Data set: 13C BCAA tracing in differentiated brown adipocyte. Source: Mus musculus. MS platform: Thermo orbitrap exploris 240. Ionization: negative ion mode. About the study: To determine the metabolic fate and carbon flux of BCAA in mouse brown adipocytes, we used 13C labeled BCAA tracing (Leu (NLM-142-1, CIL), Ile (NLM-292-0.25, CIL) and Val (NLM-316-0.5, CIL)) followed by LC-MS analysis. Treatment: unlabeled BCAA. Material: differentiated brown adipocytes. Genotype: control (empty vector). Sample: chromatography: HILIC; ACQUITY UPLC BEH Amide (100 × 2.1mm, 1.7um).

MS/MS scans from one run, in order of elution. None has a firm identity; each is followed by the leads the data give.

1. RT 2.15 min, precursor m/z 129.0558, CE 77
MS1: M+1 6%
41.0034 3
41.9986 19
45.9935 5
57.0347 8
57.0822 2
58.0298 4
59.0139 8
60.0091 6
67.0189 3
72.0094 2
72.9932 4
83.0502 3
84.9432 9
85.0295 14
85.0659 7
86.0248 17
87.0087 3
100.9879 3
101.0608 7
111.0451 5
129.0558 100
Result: Ion formula C6H9O3-; adduct and structure open.

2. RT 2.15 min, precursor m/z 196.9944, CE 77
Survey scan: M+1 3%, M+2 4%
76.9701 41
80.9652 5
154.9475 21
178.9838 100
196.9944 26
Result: Reads as inorganic or metal-containing ion. (p = 0.80)

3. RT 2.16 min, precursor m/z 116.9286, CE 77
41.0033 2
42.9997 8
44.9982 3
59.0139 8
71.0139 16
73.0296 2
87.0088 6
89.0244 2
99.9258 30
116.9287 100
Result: Formula: undetermined. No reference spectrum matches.

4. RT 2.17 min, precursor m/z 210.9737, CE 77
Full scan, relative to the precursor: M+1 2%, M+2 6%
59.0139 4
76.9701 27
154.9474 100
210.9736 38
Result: Reads as inorganic or metal-containing ion. (p = 0.80)

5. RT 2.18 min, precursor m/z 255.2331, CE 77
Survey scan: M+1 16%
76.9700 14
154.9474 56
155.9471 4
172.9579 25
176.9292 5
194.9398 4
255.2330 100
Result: Ion formula C16H31O2-; adduct and structure open.

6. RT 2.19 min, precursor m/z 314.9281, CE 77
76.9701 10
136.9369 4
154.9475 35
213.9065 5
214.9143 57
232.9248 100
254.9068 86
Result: Reads as inorganic or metal-containing ion. (p = 0.80)

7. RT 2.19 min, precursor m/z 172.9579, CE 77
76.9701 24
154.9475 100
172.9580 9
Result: Reads as inorganic or metal-containing ion. (p = 0.65)

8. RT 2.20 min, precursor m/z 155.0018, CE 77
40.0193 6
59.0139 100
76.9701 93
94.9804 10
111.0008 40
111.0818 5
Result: Tentative composition C3H7O5S-. This spectrum alone may not be enough to confirm it. (p = 0.84) The spectrum may be mixed.
Fragment ions: 59.0139: C2H3O2- | 76.9701: CHO2S- | 94.9804: CH3O3S-
Possible structures for C3H8O5S [M-H]- (probability): LLQ, O=S(=O)(O)CC(O)CO: 0.45 | 2,2-dihydroxypropane-1-sulfonic acid, CC(O)(O)CS(=O)(=O)O: 0.03 | none of these: 0.52

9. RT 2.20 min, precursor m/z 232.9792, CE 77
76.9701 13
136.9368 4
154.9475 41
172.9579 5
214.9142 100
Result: Reads as inorganic or metal-containing ion. (p = 0.80) The spectrum may be mixed.

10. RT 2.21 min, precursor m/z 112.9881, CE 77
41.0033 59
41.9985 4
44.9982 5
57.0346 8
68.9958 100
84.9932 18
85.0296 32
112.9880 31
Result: Ion C4HO4-, likely [M-H]- of C4H2O4; structure open. The spectrum may be mixed.

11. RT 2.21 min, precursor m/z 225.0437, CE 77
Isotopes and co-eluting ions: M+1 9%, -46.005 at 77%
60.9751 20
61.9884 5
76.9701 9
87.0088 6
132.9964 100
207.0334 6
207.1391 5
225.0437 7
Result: Tentative composition C7H13O6S-. (p = 0.84).
Fragment ions: 60.9751: CHOS- | 76.9701: CHO2S- | 87.0088: C3H3O3- | 132.9964: C4H5O3S- | 207.0334: C7H11O5S- | 225.0437: C7H13O6S- precursor

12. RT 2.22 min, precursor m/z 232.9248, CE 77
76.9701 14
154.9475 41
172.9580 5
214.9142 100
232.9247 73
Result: Reads as inorganic or metal-containing ion. (p = 0.80)

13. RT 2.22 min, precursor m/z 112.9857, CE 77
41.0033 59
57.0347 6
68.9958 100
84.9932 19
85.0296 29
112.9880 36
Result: [M-H]- of C2HF3O2, probably Trifluoroacetic acid, O=C(O)C(F)(F)F. The spectrum may be mixed.

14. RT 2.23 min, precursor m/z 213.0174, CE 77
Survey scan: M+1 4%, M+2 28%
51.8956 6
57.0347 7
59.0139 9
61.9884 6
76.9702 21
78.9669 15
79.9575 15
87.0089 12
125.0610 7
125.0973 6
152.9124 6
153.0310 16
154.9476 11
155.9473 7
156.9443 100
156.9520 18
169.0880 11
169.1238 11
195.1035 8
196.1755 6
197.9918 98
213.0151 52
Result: Reads as inorganic or metal-containing ion. (p = 0.80)

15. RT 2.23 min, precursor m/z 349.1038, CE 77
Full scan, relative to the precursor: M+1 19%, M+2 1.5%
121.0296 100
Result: Tentative composition C16H17N2O7-. (p = 0.52).
Fragment ions: 121.0296: C7H5O2-

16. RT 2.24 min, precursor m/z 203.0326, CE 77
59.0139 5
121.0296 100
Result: Ion C9H8NaO4-, likely [M-H+HCOONa]- of C8H8O2; structure open. This ion alone may not settle the call. (p = 0.85) The spectrum may be mixed.
Fragment ions: 59.0139: C2H3O2- | 121.0296: C7H5O2-

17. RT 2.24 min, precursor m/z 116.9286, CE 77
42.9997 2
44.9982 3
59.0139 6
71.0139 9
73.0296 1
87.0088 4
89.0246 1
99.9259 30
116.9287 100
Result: Formula: undetermined. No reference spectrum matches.

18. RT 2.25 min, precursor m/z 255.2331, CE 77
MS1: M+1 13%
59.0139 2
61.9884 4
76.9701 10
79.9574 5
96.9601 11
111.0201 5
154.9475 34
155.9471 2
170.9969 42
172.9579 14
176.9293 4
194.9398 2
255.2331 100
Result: Ion formula C16H31O2-; adduct and structure open. Some main peaks are unassigned, so the spectrum may be mixed.

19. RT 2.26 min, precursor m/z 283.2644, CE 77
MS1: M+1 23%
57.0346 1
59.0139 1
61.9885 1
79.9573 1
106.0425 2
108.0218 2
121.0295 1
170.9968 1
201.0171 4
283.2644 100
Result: Ion formula C18H35O2-; adduct and structure open.

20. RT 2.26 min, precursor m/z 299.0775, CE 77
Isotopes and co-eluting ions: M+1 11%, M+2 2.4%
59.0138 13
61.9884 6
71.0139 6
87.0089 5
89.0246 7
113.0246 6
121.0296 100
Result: Tentative composition C13H15O8-. (p = 0.73).
Fragment ions: 59.0138: C2H3O2- | 71.0139: C3H3O2- | 87.0089: C3H3O3- | 89.0246: C3H5O3- | 113.0246: C5H5O3- | 121.0296: C7H5O2-
Possible structures (probability): [(2R,3S,4S)-3,4,5-trihydroxyoxolan-2-yl]methyl benzoate, O=C(OCC1OC(O)C(O)C1O)c1ccccc1 as [M+HCOO]-: 0.18 | [(3R,4R,5R)-2,4,5-trihydroxyoxan-3-yl] benzoate, O=C(OC1C(O)OCC(O)C1O)c1ccccc1 as [M+HCOO]-: 0.06 | [(3R,4R,5R,6R)-4,5,6-trihydroxyoxan-3-yl] benzoate, O=C(OC1COC(O)C(O)C1O)c1ccccc1 as [M+HCOO]-: 0.06 | [(2R,3R,5S,6R)-1,2,3,4,5,6-hexahydroxycyclohexyl] benzoate, O=C(OC1(O)C(O)C(O)C(O)C(O)C1O)c1ccccc1 as [M-H]-: 0.04 | O=C(OC1(O)OC(CO)C(O)C(O)C1O)c1ccccc1 as [M-H]-: 0.04 | none of these: 0.62

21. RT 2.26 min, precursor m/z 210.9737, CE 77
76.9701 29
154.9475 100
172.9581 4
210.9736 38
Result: Reads as inorganic or metal-containing ion. (p = 0.80)

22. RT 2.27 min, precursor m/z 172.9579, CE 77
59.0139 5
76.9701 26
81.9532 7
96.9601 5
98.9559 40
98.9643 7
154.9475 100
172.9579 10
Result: Reads as inorganic or metal-containing ion. (p = 0.80) The spectrum may be mixed.
